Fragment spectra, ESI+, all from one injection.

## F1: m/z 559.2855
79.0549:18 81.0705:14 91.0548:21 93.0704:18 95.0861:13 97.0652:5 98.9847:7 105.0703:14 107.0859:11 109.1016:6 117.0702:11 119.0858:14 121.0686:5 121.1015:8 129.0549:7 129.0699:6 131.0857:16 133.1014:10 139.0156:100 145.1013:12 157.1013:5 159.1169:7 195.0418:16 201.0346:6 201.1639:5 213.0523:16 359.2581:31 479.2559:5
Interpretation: Ion formula probably C28H48O7PS+. tR 585 s.
Annotated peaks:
- 479.2559 C26H40O6P+ (loss of C2H8OS)
- 359.2581 C23H35O3+
- 213.0523 C6H14O6P+
- 201.1639 C15H21+
- 195.0418 C6H12O5P+
- 159.1169 C12H15+
- 157.1013 C12H13+
- 139.0156 C3H8O4P+
- 131.0857 C10H11+
- 129.0699 C10H9+
- 129.0549 C6H9O3+
- 121.1015 C9H13+
- 121.0686 C5H13OS+
- 119.0858 C9H11+
- 117.0702 C9H9+
- 109.1016 C8H13+
- 107.0859 C8H11+
- 105.0703 C8H9+
- 98.9847 H4O4P+
- 97.0652 C6H9O+
- 95.0861 C7H11+
- 93.0704 C7H9+
- 91.0548 C7H7+
- 81.0705 C6H9+
- 79.0549 C6H7+

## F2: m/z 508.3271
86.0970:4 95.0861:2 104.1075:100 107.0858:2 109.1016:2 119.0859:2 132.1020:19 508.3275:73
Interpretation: [M+H]+ of C28H45NO7; a weak lead is CCC=CCC=CCC=CCC=CCC=CCC(=O)OCC(O)COC(OCC[N+](C)(C)C)C(=O)[O-] or something close to it. tR 573 s.
Possible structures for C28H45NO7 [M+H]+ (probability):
- CCC=CCC=CCC=CCC=CCC=CCC(=O)OCC(O)COC(OCC[N+](C)(C)C)C(=O)[O-] 0.69
- none of these 0.31
Annotated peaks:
- 508.3275 precursor
- 132.1020 C6H14NO2+
- 104.1075 C5H14NO+
- 86.0970 C5H12N+

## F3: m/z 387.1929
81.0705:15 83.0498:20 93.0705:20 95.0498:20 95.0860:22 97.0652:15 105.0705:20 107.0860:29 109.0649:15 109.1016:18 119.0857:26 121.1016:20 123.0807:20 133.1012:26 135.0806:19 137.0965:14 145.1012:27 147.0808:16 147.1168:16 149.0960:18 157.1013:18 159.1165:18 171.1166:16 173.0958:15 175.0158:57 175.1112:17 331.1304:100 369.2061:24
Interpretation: Ion formula probably C21H32KO4+. tR 574 s.
Annotated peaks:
- 175.0158 C8H8KO2+
- 173.0958 C12H13O+
- 171.1166 C13H15+
- 159.1165 C12H15+
- 157.1013 C12H13+
- 149.0960 C10H13O+
- 147.1168 C11H15+
- 147.0808 C10H11O+
- 137.0965 C9H13O+
- 135.0806 C9H11O+
- 123.0807 C8H11O+
- 121.1016 C9H13+
- 119.0857 C9H11+
- 109.1016 C8H13+
- 109.0649 C7H9O+
- 107.0860 C8H11+
- 105.0705 C8H9+
- 97.0652 C6H9O+
- 95.0860 C7H11+
- 95.0498 C6H7O+
- 93.0705 C7H9+
- 83.0498 C5H7O+
- 81.0705 C6H9+

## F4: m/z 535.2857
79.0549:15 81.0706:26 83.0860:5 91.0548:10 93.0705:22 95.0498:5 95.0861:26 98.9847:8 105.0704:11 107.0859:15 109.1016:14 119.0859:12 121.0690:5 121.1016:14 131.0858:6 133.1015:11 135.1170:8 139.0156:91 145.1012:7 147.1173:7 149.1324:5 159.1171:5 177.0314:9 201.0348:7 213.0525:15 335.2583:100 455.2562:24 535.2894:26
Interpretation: Tentative formulas, best first: C26H48O7PS+ 0.11. Fragments with one fitting formula: 147.1173 C11H15+, 135.1170 C10H15+, 131.0858 C10H11+, 121.1016 C9H13+, 119.0859 C9H11+, 109.1016 C8H13+, 107.0859 C8H11+, 105.0704 C8H9+, 95.0861 C7H11+, 95.0498 C6H7O+, 93.0705 C7H9+, 91.0548 C7H7+, 81.0706 C6H9+, 79.0549 C6H7+. tR 585 s.

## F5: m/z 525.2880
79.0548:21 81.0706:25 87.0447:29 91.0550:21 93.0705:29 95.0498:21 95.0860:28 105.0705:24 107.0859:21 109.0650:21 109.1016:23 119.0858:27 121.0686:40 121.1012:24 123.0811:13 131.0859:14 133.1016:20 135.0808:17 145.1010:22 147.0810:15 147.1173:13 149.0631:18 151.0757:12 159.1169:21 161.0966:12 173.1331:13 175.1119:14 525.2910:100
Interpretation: Ion formula probably C28H45O7S+. tR 574 s.
Annotated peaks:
- 525.2910 precursor
- 175.1119 C12H15O+
- 173.1331 C13H17+
- 161.0966 C11H13O+
- 159.1169 C12H15+
- 151.0757 C9H11O2+
- 149.0631 C6H13O2S+
- 147.1173 C11H15+
- 147.0810 C10H11O+
- 135.0808 C9H11O+
- 131.0859 C10H11+
- 123.0811 C8H11O+
- 121.1012 C9H13+
- 121.0686 C5H13OS+
- 119.0858 C9H11+
- 109.1016 C8H13+
- 109.0650 C7H9O+
- 107.0859 C8H11+
- 105.0705 C8H9+
- 95.0860 C7H11+
- 95.0498 C6H7O+
- 93.0705 C7H9+
- 91.0550 C7H7+
- 87.0447 C4H7O2+
- 81.0706 C6H9+
- 79.0548 C6H7+

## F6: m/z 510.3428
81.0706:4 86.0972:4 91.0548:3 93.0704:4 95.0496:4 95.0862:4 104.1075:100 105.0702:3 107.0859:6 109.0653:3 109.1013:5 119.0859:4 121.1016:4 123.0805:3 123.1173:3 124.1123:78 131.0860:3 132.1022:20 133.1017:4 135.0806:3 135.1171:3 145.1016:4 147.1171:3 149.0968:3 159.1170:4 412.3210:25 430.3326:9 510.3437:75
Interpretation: Likely LDGCC 18:4, CCC=CCC=CCC=CCC=CCCCCC(=O)OCC(O)COC(OCC[N+](C)(C)C)C(=O)[O-] or a close isomer (C28H47NO7, [M+H]+). tR 580 s.
Annotated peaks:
- 510.3437 precursor
- 430.3326 C27H44NO3+ (loss of CH4O4)
- 412.3210 C27H42NO2+ (loss of CH6O5)
- 132.1022 C6H14NO2+
- 124.1123 C8H14N+
- 119.0859 C9H11+
- 109.1013 C8H13+
- 107.0859 C8H11+
- 104.1075 C5H14NO+
- 95.0862 C7H11+
- 86.0972 C5H12N+

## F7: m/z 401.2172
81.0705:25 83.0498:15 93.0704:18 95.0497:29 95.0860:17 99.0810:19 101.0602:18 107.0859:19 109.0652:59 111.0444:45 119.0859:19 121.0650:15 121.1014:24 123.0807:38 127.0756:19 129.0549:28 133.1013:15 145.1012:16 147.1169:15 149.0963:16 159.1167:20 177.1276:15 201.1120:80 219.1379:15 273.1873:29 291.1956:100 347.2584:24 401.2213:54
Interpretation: Possibly a dimer of the ion at 201.1120. Fragments with one fitting formula: 149.0963 C10H13O+, 147.1169 C11H15+, 129.0549 C6H9O3+, 127.0756 C7H11O2+, 123.0807 C8H11O+, 121.1014 C9H13+, 121.0650 C8H9O+, 119.0859 C9H11+, 111.0444 C6H7O2+, 109.0652 C7H9O+, 107.0859 C8H11+, 101.0602 C5H9O2+, 99.0810 C6H11O+, 95.0860 C7H11+, 95.0497 C6H7O+, 93.0704 C7H9+, 83.0498 C5H7O+, 81.0705 C6H9+. tR 585 s.

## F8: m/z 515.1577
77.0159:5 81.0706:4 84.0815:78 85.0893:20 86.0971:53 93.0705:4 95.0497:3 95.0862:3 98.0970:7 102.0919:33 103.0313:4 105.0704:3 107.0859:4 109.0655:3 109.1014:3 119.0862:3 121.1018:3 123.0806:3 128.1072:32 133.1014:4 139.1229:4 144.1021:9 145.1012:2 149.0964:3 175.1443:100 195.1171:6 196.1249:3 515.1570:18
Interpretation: Fragments with one fitting formula: 144.1021 C7H14NO2+, 128.1072 C7H14NO+, 102.0919 C5H12NO+, 98.0970 C6H12N+, 86.0971 C5H12N+, 84.0815 C5H10N+. Possible markers: 86.0971 (leucine or isoleucine immonium), 84.0815 (lysine or pipecolate immonium). tR 582 s.

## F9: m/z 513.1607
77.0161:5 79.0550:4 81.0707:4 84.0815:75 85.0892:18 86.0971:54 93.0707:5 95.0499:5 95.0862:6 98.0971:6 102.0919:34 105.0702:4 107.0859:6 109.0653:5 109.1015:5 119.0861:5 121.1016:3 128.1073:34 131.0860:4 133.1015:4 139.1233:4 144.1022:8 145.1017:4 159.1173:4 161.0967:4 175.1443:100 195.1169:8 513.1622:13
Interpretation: Fragments with one fitting formula: 144.1022 C7H14NO2+, 128.1073 C7H14NO+, 119.0861 C9H11+, 109.1015 C8H13+, 107.0859 C8H11+, 102.0919 C5H12NO+, 98.0971 C6H12N+, 95.0862 C7H11+, 95.0499 C6H7O+, 86.0971 C5H12N+, 84.0815 C5H10N+. Possible markers: 86.0971 (leucine or isoleucine immonium), 84.0815 (lysine or pipecolate immonium). tR 582 s.

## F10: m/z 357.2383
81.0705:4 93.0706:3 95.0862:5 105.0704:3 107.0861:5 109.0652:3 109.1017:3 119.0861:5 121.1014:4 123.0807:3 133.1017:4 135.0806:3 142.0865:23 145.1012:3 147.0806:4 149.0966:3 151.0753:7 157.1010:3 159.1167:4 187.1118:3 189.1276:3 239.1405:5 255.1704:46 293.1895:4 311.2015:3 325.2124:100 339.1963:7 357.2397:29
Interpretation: Ion formula probably C18H33N2O5+. This scan alone may not settle the call. tR 587 s.
Annotated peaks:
- 357.2397 precursor
- 325.2124 C17H29N2O4+ (loss of CH4O)
- 255.1704 C13H23N2O3+
- 239.1405 C12H19N2O3+
- 151.0753 C9H11O2+
- 142.0865 C7H12NO2+
- 119.0861 C9H11+
- 107.0861 C8H11+
- 95.0862 C7H11+
- 81.0705 C6H9+

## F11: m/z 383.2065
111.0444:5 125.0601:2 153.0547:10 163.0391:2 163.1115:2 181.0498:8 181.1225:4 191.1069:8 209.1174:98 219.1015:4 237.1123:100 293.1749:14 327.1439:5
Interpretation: Ion formula probably C20H31O7+. tR 569 s.
Annotated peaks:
- 327.1439 C16H23O7+ (loss of C4H8)
- 293.1749 C17H25O4+ (loss of C3H6O3)
- 237.1123 C13H17O4+
- 219.1015 C13H15O3+
- 209.1174 C12H17O3+
- 191.1069 C12H15O2+
- 181.0498 C9H9O4+
- 153.0547 C8H9O3+
- 111.0444 C6H7O2+

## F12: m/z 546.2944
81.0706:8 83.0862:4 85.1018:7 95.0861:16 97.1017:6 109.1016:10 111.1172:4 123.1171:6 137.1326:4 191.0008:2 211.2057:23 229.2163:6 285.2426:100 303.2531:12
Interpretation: A weak lead: SQMG 14:0, C23H44O11S, [M+NH4]+. tR 583 s.
Annotated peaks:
- 303.2531 C17H35O4+
- 285.2426 C17H33O3+
- 229.2163 C14H29O2+
- 211.2057 C14H27O+
- 123.1171 C9H15+
- 111.1172 C8H15+
- 109.1016 C8H13+
- 97.1017 C7H13+
- 95.0861 C7H11+
- 85.1018 C6H13+
- 81.0706 C6H9+

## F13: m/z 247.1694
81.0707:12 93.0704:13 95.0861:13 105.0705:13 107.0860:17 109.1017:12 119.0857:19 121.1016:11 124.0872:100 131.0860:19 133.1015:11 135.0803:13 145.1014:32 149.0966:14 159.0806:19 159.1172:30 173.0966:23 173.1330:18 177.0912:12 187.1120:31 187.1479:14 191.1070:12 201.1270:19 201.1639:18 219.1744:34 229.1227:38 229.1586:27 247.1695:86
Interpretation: The ion is C16H23O2+. tR 571 s.
Annotated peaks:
- 247.1695 precursor
- 229.1586 C16H21O+ (loss of H2O)
- 219.1744 C15H23O+ (loss of CO)
- 201.1639 C15H21+ (loss of CH2O2)
- 191.1070 C12H15O2+ (loss of C4H8)
- 187.1479 C14H19+ (loss of C2H4O2)
- 187.1120 C13H15O+ (loss of C3H8O)
- 177.0912 C11H13O2+ (loss of C5H10)
- 173.1330 C13H17+ (loss of C3H6O2)
- 173.0966 C12H13O+ (loss of C4H10O)
- 159.1172 C12H15+ (loss of C4H8O2)
- 159.0806 C11H11O+ (loss of C5H12O)
- 149.0966 C10H13O+ (loss of C6H10O)
- 135.0803 C9H11O+
- 131.0860 C10H11+
- 121.1016 C9H13+
- 119.0857 C9H11+
- 109.1017 C8H13+
- 107.0860 C8H11+
- 105.0705 C8H9+
- 95.0861 C7H11+
- 93.0704 C7H9+
- 81.0707 C6H9+

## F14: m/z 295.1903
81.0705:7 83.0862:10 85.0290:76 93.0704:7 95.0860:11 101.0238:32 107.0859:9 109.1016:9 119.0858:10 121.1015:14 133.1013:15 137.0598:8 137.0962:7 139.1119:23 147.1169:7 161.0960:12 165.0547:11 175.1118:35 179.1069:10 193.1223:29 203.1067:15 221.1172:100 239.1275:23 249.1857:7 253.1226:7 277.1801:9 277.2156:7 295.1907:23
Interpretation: Likely formula C17H26O4 ([M+H]+, ion C17H27O4+). tR 576 s.
Annotated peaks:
- 295.1907 precursor
- 277.1801 C17H25O3+ (loss of H2O)
- 249.1857 C16H25O2+ (loss of CH2O2)
- 221.1172 C13H17O3+ (loss of C4H10O)
- 193.1223 C12H17O2+
- 179.1069 C11H15O2+
- 175.1118 C12H15O+
- 165.0547 C9H9O3+
- 161.0960 C11H13O+
- 147.1169 C11H15+
- 139.1119 C9H15O+
- 137.0962 C9H13O+
- 137.0598 C8H9O2+
- 121.1015 C9H13+
- 119.0858 C9H11+
- 109.1016 C8H13+
- 107.0859 C8H11+
- 101.0238 C4H5O3+
- 95.0860 C7H11+
- 93.0704 C7H9+
- 85.0290 C4H5O2+
- 83.0862 C6H11+
- 81.0705 C6H9+

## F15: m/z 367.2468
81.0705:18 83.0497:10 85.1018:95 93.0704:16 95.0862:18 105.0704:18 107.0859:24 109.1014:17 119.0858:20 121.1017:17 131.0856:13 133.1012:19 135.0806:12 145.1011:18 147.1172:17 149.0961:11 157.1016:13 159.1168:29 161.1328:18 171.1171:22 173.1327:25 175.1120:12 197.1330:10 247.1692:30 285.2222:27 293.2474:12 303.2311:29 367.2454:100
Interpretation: Neutral losses: CH2O2 + H2O to 303.2311, C2H2O3 to 293.2474. Fragments with one fitting formula: 173.1327 C13H17+, 171.1171 C13H15+, 161.1328 C12H17+, 157.1016 C12H13+, 147.1172 C11H15+, 135.0806 C9H11O+, 131.0856 C10H11+, 121.1017 C9H13+, 119.0858 C9H11+, 109.1014 C8H13+, 107.0859 C8H11+, 105.0704 C8H9+, 95.0862 C7H11+, 93.0704 C7H9+, 85.1018 C6H13+, 83.0497 C5H7O+, 81.0705 C6H9+. tR 577 s.

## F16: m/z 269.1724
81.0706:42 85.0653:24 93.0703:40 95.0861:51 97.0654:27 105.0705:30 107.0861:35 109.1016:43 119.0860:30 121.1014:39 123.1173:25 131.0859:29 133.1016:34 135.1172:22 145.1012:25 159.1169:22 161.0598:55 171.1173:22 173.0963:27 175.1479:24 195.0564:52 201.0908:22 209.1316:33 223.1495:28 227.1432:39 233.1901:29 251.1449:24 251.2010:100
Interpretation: Fragments with one fitting formula: 85.0653 C5H9O+. tR 580 s.

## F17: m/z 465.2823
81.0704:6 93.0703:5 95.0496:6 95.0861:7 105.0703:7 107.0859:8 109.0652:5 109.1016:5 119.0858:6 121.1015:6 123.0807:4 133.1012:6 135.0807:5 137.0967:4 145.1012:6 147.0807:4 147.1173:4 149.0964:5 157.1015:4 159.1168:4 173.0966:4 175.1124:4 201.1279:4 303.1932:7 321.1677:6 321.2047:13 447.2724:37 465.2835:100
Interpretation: Ion formula probably C24H42NaO7+. tR 577 s.
Annotated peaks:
- 465.2835 precursor
- 447.2724 C24H40NaO6+ (loss of H2O)
- 321.2047 C17H30NaO4+
- 321.1677 C16H26NaO5+
- 303.1932 C17H28NaO3+
- 201.1279 C14H17O+
- 175.1124 C12H15O+
- 173.0966 C12H13O+
- 159.1168 C12H15+
- 157.1015 C12H13+
- 149.0964 C10H13O+
- 147.1173 C11H15+
- 147.0807 C10H11O+
- 137.0967 C9H13O+
- 135.0807 C9H11O+
- 123.0807 C8H11O+
- 121.1015 C9H13+
- 119.0858 C9H11+
- 109.1016 C8H13+
- 109.0652 C7H9O+
- 107.0859 C8H11+
- 105.0703 C8H9+
- 95.0861 C7H11+
- 95.0496 C6H7O+
- 93.0703 C7H9+
- 81.0704 C6H9+

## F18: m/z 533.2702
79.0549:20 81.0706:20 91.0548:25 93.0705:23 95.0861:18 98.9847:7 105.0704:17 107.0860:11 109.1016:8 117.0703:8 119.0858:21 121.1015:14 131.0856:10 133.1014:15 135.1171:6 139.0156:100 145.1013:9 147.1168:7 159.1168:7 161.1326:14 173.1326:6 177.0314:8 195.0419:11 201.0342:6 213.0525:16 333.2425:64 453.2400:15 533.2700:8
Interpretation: Tentative formulas, best first: C26H46O7PS+ 0.08. Fragments with one fitting formula: 173.1326 C13H17+, 161.1326 C12H17+, 159.1168 C12H15+, 147.1168 C11H15+, 135.1171 C10H15+, 131.0856 C10H11+, 121.1015 C9H13+, 119.0858 C9H11+, 117.0703 C9H9+, 109.1016 C8H13+, 107.0860 C8H11+, 105.0704 C8H9+, 95.0861 C7H11+, 93.0705 C7H9+, 91.0548 C7H7+, 81.0706 C6H9+, 79.0549 C6H7+. Possible markers: 91.0548 (benzyl or tropylium). tR 571 s.

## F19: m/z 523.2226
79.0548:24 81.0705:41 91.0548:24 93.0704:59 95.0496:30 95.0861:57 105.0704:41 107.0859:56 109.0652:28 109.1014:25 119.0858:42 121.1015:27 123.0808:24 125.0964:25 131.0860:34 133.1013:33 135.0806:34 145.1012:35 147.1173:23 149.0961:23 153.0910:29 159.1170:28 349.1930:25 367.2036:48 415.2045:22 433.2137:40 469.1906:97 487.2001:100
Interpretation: Fragments with one fitting formula: 159.1170 C12H15+, 147.1173 C11H15+, 135.0806 C9H11O+, 131.0860 C10H11+, 125.0964 C8H13O+, 123.0808 C8H11O+, 121.1015 C9H13+, 119.0858 C9H11+, 109.1014 C8H13+, 109.0652 C7H9O+, 107.0859 C8H11+, 105.0704 C8H9+, 95.0861 C7H11+, 95.0496 C6H7O+, 93.0704 C7H9+, 91.0548 C7H7+, 81.0705 C6H9+, 79.0548 C6H7+. Possible markers: 91.0548 (benzyl or tropylium). tR 583 s.

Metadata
Source given for the study: environmental samples
MS platform: Q Exactive
Preparation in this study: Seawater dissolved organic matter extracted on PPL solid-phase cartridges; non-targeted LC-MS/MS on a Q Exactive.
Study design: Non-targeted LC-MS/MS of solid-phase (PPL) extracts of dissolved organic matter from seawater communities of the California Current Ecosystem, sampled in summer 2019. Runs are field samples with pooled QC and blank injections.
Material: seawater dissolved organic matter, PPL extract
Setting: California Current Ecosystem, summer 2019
Extract: PPL solid-phase extraction
Title: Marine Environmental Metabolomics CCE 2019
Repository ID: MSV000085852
